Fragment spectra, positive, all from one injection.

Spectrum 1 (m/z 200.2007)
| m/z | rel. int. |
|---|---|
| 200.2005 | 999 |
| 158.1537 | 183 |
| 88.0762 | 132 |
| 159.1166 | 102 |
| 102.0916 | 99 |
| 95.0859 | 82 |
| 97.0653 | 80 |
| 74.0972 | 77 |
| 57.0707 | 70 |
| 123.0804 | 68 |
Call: C12H26NO+; most likely C12H25NO as [M+H]+. No structure assigned. Confidence 0.79. Retention 866 s.
Annotated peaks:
  57.0707 C4H9+
  74.0972 C4H12N+
  88.0762 C4H10NO+
  95.0859 C7H11+
  97.0653 C6H9O+
  102.0916 C5H12NO+ (loss of C7H14)
  158.1537 C9H20NO+ (loss of C3H6)
  200.2005 C12H26NO+ precursor

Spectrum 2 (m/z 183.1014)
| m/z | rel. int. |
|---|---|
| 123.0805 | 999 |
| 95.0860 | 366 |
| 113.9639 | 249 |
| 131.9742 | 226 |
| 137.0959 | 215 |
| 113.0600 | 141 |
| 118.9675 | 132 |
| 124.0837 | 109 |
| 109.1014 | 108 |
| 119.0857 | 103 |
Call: C10H15O3+; most likely C10H14O3 as [M+H]+. No structure assigned. Confidence 0.84. Retention 866 s.
Annotated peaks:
  95.0860 C7H11+ (loss of C3H4O3)
  109.1014 C8H13+ (loss of C2H2O3)
  113.0600 C6H9O2+ (loss of C4H6O)
  119.0857 C9H11+ (loss of CH2O2 + H2O)
  137.0959 C9H13O+ (loss of CH2O2)

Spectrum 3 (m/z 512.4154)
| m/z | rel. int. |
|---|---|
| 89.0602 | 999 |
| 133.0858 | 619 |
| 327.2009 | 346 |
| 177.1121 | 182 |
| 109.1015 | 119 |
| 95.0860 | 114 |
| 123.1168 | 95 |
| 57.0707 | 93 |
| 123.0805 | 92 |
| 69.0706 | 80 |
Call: C26H58NO8+; most likely C26H54O8 as [M+NH4]+. No structure assigned. Likely class: Organooxygen compounds. Confidence 0.88. Retention 867 s.
Annotated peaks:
  57.0707 C4H9+
  69.0706 C5H9+
  89.0602 C4H9O2+
  95.0860 C7H11+
  109.1015 C8H13+
  123.1168 C9H15+
  177.1121 C8H17O4+
  327.2009 C14H31O8+
Possible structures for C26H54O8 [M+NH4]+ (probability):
  30% Dodecylheptaglycol, CCCCCCCCCCCCOCCOCCOCCOCCOCCOCCOCCO
  5% CCCCCCCCCCC(C)OCCOCCOCCOCCOCCOCCOCCO (in silico)
  65% something else

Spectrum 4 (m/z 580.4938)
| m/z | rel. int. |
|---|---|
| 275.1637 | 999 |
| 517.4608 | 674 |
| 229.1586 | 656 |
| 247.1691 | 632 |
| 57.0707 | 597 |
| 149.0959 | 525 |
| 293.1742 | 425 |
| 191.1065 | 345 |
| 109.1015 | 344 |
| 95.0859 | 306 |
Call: C35H66NO5+; most likely C35H62O5 as [M+NH4]+. No structure assigned. Confidence 0.88. Retention 867 s.
Annotated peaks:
  57.0707 C4H9+
  95.0859 C7H11+
  109.1015 C8H13+
  149.0959 C10H13O+
  191.1065 C12H15O2+
  229.1586 C16H21O+
  247.1691 C16H23O2+
  275.1637 C17H23O3+
  293.1742 C17H25O4+
  517.4608 C34H61O3+ (loss of CH5NO2)

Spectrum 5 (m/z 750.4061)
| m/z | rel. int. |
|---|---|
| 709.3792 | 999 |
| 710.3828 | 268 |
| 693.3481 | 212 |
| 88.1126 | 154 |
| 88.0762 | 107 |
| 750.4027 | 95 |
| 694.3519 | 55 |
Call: Fragments with one fitting formula: 88.1126 C5H14N+, 88.0762 C4H10NO+. Retention 867 s.

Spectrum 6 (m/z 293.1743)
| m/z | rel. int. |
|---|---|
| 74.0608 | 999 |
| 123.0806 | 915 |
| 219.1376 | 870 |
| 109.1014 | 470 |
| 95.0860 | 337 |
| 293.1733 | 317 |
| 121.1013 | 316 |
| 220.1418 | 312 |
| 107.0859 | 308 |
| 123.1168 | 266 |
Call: C17H25O4+; most likely C17H24O4 as [M+H]+. No structure assigned. Confidence 0.87. Retention 867 s.
Annotated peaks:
  95.0860 C7H11+
  107.0859 C8H11+
  109.1014 C8H13+
  123.1168 C9H15+
  219.1376 C14H19O2+ (loss of C3H6O2)
  293.1733 C17H25O4+ precursor

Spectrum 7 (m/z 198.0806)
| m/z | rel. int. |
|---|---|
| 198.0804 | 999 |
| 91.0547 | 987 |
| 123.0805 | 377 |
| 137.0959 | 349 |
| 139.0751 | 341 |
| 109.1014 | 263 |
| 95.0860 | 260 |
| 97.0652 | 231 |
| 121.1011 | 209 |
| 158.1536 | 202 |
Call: Best ion formula, uncertain: C7H12N5S+. May be an in-source fragment. Confidence 0.88. Retention 868 s.
Annotated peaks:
  137.0959 C7H11N3+•
  198.0804 C7H12N5S+ precursor

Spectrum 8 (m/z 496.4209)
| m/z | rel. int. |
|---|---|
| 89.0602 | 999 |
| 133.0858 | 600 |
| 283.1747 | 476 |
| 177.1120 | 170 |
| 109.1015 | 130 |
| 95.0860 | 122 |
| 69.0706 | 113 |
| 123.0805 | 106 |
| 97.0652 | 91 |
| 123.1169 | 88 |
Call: Best ion formula, uncertain: C26H58NO7+. Confidence 0.67. Retention 868 s.
Annotated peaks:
  69.0706 C5H9+
  95.0860 C7H11+
  97.0652 C6H9O+
  109.1015 C8H13+
  123.1169 C9H15+
  283.1747 C12H27O7+
Possible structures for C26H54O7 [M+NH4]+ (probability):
  41% 3,6,9,12,15,18-Hexaoxadotriacontan-1-ol, CCCCCCCCCCCCCCOCCOCCOCCOCCOCCOCCO
  59% something else

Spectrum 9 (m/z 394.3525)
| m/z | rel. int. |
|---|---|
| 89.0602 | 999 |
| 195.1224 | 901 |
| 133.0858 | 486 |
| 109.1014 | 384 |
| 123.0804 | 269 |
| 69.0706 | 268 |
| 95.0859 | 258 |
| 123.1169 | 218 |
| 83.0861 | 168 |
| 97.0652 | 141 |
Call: C21H48NO5+; most likely C21H44O5 as [M+NH4]+. No structure assigned. Likely class: Organooxygen compounds. A better scan would help confirm this. Confidence 0.91. Retention 868 s.
Annotated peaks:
  69.0706 C5H9+
  83.0861 C6H11+
  95.0859 C7H11+
  97.0652 C6H9O+
  109.1014 C8H13+
  123.1169 C9H15+
  195.1224 C8H19O5+
Possible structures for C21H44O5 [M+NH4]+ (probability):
  12% 2-[2-[2-(2-tridecoxyethoxy)ethoxy]ethoxy]ethanol, CCCCCCCCCCCCCOCCOCCOCCOCCO
  6% 2-[2-[2-(2-tridecan-7-yloxyethoxy)ethoxy]ethoxy]ethanol, CCCCCCC(CCCCCC)OCCOCCOCCOCCO
  4% CCCCCCCCCCCC(C)OCCOCCOCCOCCO (in silico)
  78% something else

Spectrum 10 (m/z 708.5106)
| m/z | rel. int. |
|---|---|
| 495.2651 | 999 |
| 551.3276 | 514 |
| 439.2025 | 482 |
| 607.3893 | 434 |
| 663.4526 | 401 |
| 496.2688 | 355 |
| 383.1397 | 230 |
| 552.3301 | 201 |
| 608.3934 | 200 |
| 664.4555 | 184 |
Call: Precursor loses C2H7N to 663.4526. Retention 869 s.

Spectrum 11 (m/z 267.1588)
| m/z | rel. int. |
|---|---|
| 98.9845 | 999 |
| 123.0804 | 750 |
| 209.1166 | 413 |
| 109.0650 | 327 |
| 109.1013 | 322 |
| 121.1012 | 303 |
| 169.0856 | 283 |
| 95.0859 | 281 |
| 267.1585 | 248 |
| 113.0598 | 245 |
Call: Composition C15H23O4+; not identified further. Confidence 0.99. Retention 869 s.
Annotated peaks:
  95.0859 C7H11+
  109.0650 C7H9O+
  109.1013 C8H13+
  113.0598 C6H9O2+
  169.0856 C9H13O3+ (loss of C6H10O)
  267.1585 C15H23O4+ precursor

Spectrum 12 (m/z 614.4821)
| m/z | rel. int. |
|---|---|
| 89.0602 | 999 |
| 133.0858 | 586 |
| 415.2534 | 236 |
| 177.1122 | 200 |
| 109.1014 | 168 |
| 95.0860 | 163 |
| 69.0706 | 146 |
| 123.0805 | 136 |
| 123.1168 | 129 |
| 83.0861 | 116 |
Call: Best ion formula, uncertain: C31H68NO10+. Confidence 0.57. Retention 869 s.
Annotated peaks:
  69.0706 C5H9+
  83.0861 C6H11+
  89.0602 C4H9O2+
  95.0860 C7H11+
  109.1014 C8H13+
  123.1168 C9H15+
  177.1122 C8H17O4+
  415.2534 C18H39O10+
Possible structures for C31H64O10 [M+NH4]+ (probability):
  18% CCCCCCCCCCCCCOCCOCCOCCOCCOCCOCCOCCOCCOCCO
  82% something else

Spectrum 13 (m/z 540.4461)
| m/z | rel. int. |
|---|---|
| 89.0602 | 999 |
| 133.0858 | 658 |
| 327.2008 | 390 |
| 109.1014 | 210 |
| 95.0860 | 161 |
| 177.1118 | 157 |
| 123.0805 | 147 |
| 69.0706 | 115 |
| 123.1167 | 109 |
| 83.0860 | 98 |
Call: Fragments with one fitting formula: 123.1167 C9H15+, 109.1014 C8H13+, 95.0860 C7H11+, 89.0602 C4H9O2+, 83.0860 C6H11+, 69.0706 C5H9+. Retention 869 s.

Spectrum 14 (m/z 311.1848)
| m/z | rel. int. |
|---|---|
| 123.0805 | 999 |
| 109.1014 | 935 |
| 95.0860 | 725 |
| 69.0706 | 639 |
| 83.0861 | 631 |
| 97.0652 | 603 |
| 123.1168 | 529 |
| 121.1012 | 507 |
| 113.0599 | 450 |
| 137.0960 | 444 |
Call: Best ion formula, uncertain: C17H27O5+. Another ion of the same compound would help confirm this. Confidence 0.67. Retention 870 s.
Annotated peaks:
  69.0706 C5H9+
  83.0861 C6H11+
  95.0860 C7H11+
  97.0652 C6H9O+
  109.1014 C8H13+
  113.0599 C6H9O2+
  123.1168 C9H15+
  137.0960 C9H13O+

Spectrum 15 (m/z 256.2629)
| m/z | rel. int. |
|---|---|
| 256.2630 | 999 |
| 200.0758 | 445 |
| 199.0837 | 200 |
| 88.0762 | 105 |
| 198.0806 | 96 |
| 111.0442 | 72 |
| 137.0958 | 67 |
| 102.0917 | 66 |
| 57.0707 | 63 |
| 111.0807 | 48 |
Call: Best ion formula, uncertain: C16H34NO+. A better scan would help confirm this. Retention 871 s.

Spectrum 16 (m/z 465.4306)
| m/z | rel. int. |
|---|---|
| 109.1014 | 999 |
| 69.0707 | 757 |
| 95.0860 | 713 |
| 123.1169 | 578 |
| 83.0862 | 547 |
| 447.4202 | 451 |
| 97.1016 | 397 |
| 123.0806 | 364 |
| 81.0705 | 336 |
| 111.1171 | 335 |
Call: Best ion formula, uncertain: C30H57O3+. Confidence 0.88. Retention 872 s.
Annotated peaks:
  69.0707 C5H9+
  81.0705 C6H9+
  83.0862 C6H11+
  95.0860 C7H11+
  97.1016 C7H13+
  109.1014 C8H13+
  111.1171 C8H15+
  123.1169 C9H15+
  447.4202 C30H55O2+ (loss of H2O)

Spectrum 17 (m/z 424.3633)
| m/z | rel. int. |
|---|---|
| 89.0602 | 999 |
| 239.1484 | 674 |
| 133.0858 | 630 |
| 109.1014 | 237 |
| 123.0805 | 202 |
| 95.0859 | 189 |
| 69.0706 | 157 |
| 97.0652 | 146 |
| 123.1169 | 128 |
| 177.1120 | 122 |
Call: [M+NH4]+ of C22H46O6; probably Laureth-5, CCCCCCCCCCCCOCCOCCOCCOCCOCCO or a near isomer. Likely class: Organooxygen compounds. Confidence 0.72. Retention 873 s.
Annotated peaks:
  69.0706 C5H9+
  95.0859 C7H11+
  97.0652 C6H9O+
  109.1014 C8H13+
  123.1169 C9H15+
Possible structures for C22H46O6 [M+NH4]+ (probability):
  18% Laureth-5, CCCCCCCCCCCCOCCOCCOCCOCCOCCO
  8% CCCCCCCCCCC(C)OCCOCCOCCOCCOCCO
  5% CCCCCCCCCC(CC)OCCOCCOCCOCCOCCO
  69% something else

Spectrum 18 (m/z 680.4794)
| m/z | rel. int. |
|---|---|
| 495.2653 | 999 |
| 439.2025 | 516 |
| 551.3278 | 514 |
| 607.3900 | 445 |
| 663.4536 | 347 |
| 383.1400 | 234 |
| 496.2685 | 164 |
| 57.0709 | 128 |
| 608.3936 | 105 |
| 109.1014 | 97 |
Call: Likely Tris(2,4-di-tert-butylphenyl)phosphate, CC(C)(C)c1ccc(OP(=O)(Oc2ccc(C(C)(C)C)cc2C(C)(C)C)Oc2ccc(C(C)(C)C)cc2C(C)(C)C)c(C(C)(C)C)c1 (C42H63O4P, [M+NH4]+). Likely class: Organic phosphoric acids and derivatives. Confidence 0.83. Retention 874 s.
Annotated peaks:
  57.0709 C4H9+ (piece *C(C)(C)C)
  109.1014 C8H13+
  383.1400 C22H24O4P+
  439.2025 C26H32O4P+
  495.2653 C30H40O4P+
  551.3278 C34H48O4P+
  607.3900 C38H56O4P+ (loss of C4H11N)
  663.4536 C42H64O4P+ (loss of NH3)
Possible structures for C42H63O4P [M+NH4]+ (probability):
  83% Tris(2,4-di-tert-butylphenyl)phosphate, CC(C)(C)c1ccc(OP(=O)(Oc2ccc(C(C)(C)C)cc2C(C)(C)C)Oc2ccc(C(C)(C)C)cc2C(C)(C)C)c(C(C)(C)C)c1
  17% something else

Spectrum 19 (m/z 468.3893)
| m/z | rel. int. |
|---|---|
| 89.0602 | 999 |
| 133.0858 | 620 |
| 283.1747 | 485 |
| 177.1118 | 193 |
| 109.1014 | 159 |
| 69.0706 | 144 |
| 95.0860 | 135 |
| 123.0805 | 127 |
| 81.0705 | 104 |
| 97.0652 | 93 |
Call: C24H54NO7+; most likely C24H50O7 as [M+NH4]+. No structure assigned. Confidence 0.77. Retention 874 s.
Annotated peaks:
  69.0706 C5H9+
  81.0705 C6H9+
  95.0860 C7H11+
  97.0652 C6H9O+
  109.1014 C8H13+
  283.1747 C12H27O7+
Possible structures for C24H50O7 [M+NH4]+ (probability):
  38% Hexaethylene glycol monododecyl ether, CCCCCCCCCCCCOCCOCCOCCOCCOCCOCCO
  5% CCCCCCCCCCC(C)OCCOCCOCCOCCOCCOCCO (in silico)
  57% something else

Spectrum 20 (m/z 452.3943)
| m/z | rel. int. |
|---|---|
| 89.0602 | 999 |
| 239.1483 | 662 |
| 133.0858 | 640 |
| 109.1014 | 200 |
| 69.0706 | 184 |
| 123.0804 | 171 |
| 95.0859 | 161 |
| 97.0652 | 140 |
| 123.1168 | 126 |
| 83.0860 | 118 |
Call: Best ion formula, uncertain: C24H54NO6+. A better scan would help confirm this. Confidence 0.68. Retention 874 s.
Annotated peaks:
  69.0706 C5H9+
  83.0860 C6H11+
  95.0859 C7H11+
  97.0652 C6H9O+
  109.1014 C8H13+
  123.1168 C9H15+
Possible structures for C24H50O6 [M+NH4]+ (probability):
  24% CCCCCCCCCCCCCCOCCOCCOCCOCCOCCO
  76% something else

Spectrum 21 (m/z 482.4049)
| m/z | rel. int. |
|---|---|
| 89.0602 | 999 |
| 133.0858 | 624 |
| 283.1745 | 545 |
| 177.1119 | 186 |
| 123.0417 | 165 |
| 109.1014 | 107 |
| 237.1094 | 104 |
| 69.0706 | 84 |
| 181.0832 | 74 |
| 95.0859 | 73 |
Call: C25H56NO7+; most likely C25H52O7 as [M+NH4]+. No structure assigned. Confidence 0.82. Retention 876 s.
Annotated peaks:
  69.0706 C5H9+
  95.0859 C7H11+
  109.1014 C8H13+
Possible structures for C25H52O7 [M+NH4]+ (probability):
  13% CCCCCCCCCCCCCOCCOCCOCCOCCOCCOCCO
  7% CCCCCCCCCCCC(C)OCCOCCOCCOCCOCCOCCO (in silico)
  80% something else

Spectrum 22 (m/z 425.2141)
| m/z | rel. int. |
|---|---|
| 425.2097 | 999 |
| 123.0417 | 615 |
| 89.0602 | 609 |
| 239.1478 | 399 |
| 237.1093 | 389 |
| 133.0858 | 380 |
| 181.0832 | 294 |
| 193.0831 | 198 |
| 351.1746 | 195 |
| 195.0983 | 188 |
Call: Fragments with one fitting formula: 89.0602 C4H9O2+. Retention 876 s.

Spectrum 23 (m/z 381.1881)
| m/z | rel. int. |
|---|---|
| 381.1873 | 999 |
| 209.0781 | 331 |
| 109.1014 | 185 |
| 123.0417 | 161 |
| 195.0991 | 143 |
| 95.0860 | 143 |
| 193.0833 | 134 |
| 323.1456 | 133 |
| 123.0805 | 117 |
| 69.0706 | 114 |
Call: C18H30NaO7+; most likely C18H30O7 as [M+Na]+. No structure assigned. A better scan would help confirm this. Confidence 0.75. Retention 876 s.
Annotated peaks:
  69.0706 C5H9+
  95.0860 C7H11+
  109.1014 C8H13+
  123.0417 C5H8NaO2+
  193.0833 C9H14NaO3+
  195.0991 C9H16NaO3+
  209.0781 C9H14NaO4+
  381.1873 C18H30NaO7+ precursor

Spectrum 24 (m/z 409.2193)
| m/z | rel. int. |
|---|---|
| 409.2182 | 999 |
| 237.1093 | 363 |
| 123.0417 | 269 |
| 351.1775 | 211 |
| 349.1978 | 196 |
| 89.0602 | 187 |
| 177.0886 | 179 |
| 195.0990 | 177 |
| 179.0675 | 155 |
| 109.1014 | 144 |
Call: Precursor loses C2H4O2 to 349.1978. Fragments with one fitting formula: 109.1014 C8H13+, 89.0602 C4H9O2+. Retention 877 s.

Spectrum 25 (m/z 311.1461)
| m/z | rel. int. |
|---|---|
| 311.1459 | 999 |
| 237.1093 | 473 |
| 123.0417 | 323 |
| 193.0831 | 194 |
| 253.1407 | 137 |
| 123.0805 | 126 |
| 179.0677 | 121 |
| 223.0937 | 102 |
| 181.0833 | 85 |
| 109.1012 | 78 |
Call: C14H24NaO6+; most likely C14H24O6 as [M+Na]+. No structure assigned. Confidence 0.83. Retention 877 s.
Annotated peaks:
  109.1012 C8H13+
  123.0417 C5H8NaO2+
  179.0677 C8H12NaO3+
  181.0833 C8H14NaO3+
  223.0937 C10H16NaO4+ (loss of C4H8O2)
  237.1093 C11H18NaO4+ (loss of C3H6O2)
  253.1407 C12H22NaO4+ (loss of C2H2O2)
  311.1459 C14H24NaO6+ precursor

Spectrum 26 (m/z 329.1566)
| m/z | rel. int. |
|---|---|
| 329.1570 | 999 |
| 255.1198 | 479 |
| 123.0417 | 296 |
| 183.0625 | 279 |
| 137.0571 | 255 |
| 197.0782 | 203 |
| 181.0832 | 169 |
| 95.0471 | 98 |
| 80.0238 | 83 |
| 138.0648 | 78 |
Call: C14H26NaO7+; most likely C14H26O7 as [M+Na]+. No structure assigned. Confidence 0.81. Retention 877 s.
Annotated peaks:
  95.0471 C4H8NaO+
  123.0417 C5H8NaO2+
  137.0571 C6H10NaO2+
  181.0832 C8H14NaO3+
  183.0625 C7H12NaO4+
  197.0782 C8H14NaO4+
  329.1570 C14H26NaO7+ precursor

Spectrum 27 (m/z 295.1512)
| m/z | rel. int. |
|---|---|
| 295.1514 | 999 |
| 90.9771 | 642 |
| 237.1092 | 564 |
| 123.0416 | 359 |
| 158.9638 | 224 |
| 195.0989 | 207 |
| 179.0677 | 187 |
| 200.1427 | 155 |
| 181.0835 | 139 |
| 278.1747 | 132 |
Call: Best ion formula, uncertain: C14H24NaO5+. Retention 878 s.

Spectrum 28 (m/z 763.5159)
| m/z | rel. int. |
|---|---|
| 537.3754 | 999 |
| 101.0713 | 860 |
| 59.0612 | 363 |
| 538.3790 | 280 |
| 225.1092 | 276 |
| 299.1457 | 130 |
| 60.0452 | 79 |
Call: Fragments with one fitting formula: 101.0713 C4H9N2O+, 60.0452 C2H6NO+, 59.0612 C2H7N2+. Retention 878 s.

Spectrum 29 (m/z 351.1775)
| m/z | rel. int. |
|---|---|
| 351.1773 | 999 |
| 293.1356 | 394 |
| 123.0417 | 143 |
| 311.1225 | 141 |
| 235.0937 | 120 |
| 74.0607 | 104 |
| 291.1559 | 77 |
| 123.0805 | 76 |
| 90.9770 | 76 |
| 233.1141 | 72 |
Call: C17H28NaO6+; most likely C17H28O6 as [M+Na]+. No structure assigned. Confidence 0.84. Retention 879 s.
Annotated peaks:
  123.0417 C5H8NaO2+
  235.0937 C11H16NaO4+
  293.1356 C14H22NaO5+ (loss of C3H6O)
  351.1773 C17H28NaO6+ precursor

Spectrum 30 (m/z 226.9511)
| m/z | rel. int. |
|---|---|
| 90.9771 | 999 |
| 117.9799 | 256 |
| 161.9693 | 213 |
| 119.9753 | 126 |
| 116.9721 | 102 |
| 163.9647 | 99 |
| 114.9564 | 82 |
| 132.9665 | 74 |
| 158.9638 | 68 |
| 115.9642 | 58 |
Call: Reads as inorganic or metal-containing ion. Confidence 0.80. Retention 879 s.

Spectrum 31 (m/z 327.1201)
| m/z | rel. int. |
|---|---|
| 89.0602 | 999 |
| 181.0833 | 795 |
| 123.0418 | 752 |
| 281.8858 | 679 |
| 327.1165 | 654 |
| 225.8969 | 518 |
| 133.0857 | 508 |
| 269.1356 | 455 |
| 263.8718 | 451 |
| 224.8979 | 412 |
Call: Fragments with one fitting formula: 89.0602 C4H9O2+. Retention 880 s.

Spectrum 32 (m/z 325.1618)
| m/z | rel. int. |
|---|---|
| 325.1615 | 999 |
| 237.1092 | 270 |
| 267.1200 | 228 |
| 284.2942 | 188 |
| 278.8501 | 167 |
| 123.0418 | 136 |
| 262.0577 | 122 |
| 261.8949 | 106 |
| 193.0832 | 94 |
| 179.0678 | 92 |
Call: C15H26NaO6+; most likely C15H26O6 as [M+Na]+. No structure assigned. Retention 880 s.

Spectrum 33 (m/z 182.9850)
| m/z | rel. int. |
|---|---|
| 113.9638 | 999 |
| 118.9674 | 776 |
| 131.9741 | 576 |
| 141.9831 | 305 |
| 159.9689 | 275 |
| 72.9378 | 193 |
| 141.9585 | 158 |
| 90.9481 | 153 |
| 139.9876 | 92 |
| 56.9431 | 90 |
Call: Reads as inorganic or metal-containing ion. Confidence 0.80. Retention 880 s.

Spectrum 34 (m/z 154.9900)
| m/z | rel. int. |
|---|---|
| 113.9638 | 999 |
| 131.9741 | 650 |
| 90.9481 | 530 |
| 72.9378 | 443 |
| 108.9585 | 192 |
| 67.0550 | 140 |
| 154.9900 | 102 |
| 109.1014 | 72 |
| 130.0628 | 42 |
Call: Reads as inorganic or metal-containing ion. Confidence 0.80. Retention 880 s.

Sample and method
Source given for the study: environmental samples
Method: laboratory 12
Extract: PPL solid-phase extraction
Material: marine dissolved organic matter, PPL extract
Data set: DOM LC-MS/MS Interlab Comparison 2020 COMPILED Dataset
